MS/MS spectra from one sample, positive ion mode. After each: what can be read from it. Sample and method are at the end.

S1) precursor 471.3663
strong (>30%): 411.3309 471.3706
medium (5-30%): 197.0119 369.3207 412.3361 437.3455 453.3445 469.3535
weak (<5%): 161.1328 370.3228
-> Not annotated. RT 8.0 min.

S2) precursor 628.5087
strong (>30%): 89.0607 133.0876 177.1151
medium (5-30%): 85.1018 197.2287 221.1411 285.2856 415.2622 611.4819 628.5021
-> Best ion formula, uncertain: C32H70NO10+. A better scan would help confirm this. RT 8.0 min.
Peaks:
- 628.5021 precursor
- 197.2287 C14H29+
- 133.0876 C6H13O3+
- 89.0607 C4H9O2+
- 85.1018 C6H13+

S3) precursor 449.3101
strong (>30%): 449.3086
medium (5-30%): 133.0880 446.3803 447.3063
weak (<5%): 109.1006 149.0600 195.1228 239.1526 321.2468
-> Best ion formula, uncertain: C28H42NaO3+. Another ion of the same compound would help confirm this. RT 8.1 min.

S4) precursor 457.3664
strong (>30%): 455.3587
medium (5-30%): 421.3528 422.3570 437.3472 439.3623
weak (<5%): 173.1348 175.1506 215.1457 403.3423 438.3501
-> Best ion formula, uncertain: C30H47O3+. The selected precursor is its M+2 isotope peak. RT 8.1 min.

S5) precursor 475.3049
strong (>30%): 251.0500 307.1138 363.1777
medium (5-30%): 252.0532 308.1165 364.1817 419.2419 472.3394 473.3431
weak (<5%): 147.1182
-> Ion formula C28H44O4P+; adduct and structure open. A better scan would help confirm this. Some main peaks are unassigned, so the spectrum may be mixed. RT 8.1 min.

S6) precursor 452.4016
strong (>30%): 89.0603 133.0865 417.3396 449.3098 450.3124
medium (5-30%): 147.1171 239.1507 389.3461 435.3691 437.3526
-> Best ion formula, uncertain: C24H54NO6+. A better scan would help confirm this. Some main peaks are unassigned, so the spectrum may be mixed. RT 8.1 min.

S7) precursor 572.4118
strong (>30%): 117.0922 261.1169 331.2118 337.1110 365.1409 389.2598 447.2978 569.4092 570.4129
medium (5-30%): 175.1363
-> Best ion formula, uncertain: C31H58NO8+. This spectrum alone may not be enough to confirm it. RT 8.2 min.

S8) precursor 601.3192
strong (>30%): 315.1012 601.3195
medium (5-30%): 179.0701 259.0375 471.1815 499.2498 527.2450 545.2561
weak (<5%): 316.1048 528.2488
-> Best ion formula, uncertain: C28H51NaO10P+. A better scan would help confirm this. RT 8.2 min.

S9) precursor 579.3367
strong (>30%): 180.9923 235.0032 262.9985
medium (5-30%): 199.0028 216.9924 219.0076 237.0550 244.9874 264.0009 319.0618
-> Best ion formula, uncertain: C28H52O10P+. A better scan would help confirm this. RT 8.2 min.

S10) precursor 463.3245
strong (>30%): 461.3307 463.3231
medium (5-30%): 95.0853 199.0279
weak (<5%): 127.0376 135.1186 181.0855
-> Best ion formula, uncertain: C29H44NaO3+. Another ion of the same compound would help confirm this. RT 8.2 min.

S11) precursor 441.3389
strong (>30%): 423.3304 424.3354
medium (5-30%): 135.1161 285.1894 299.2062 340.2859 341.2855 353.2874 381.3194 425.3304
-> C29H45O3+; most likely C29H44O3 as [M+H]+. No structure assigned. RT 8.2 min.
Peaks:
- 423.3304 C29H43O2+ (loss of H2O)
- 381.3194 C27H41O+ (loss of C2H4O2)
- 353.2874 C25H37O+ (loss of C4H8O2)
- 341.2855 C24H37O+ (loss of C5H8O2)
- 135.1161 C10H15+

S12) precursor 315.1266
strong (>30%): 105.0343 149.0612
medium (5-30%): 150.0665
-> Likely Diethylene glycol dibenzoate, O=C(OCCOCCOC(=O)c1ccccc1)c1ccccc1 or a close isomer (C18H18O5, [M+H]+). RT 8.3 min.
Candidates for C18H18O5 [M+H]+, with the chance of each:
- Diethylene glycol dibenzoate, O=C(OCCOCCOC(=O)c1ccccc1)c1ccccc1 (0.45)
- something else (0.55)
Peaks:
- 149.0612 C9H9O2+ (loss of C9H10O3)
- 105.0343 C7H5O+

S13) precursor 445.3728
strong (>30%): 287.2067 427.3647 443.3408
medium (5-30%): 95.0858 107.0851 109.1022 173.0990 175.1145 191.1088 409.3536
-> Ion formula C29H49O3+; adduct and structure open. A better scan would help confirm this. Some main peaks are unassigned, so the spectrum may be mixed. RT 8.3 min.

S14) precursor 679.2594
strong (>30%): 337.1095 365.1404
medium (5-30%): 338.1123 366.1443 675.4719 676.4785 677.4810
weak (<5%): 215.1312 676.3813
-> Candidate ion formulas, none certain: C33H43O15+ (61% of fragment height). RT 8.3 min.

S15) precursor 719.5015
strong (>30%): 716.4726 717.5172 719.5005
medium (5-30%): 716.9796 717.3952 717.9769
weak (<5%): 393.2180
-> Best ion formula, uncertain: C36H72NaO12+. Another ion of the same compound would help confirm this. RT 8.4 min.

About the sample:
Organism: Homo sapiens
Instrument: maXis
Preparation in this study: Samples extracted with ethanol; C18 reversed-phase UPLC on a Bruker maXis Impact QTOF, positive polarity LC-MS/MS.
Clinical group: healthy late preterm infant
Material: feces
Method: C18 RP-UPLC maXis Impact positive mode
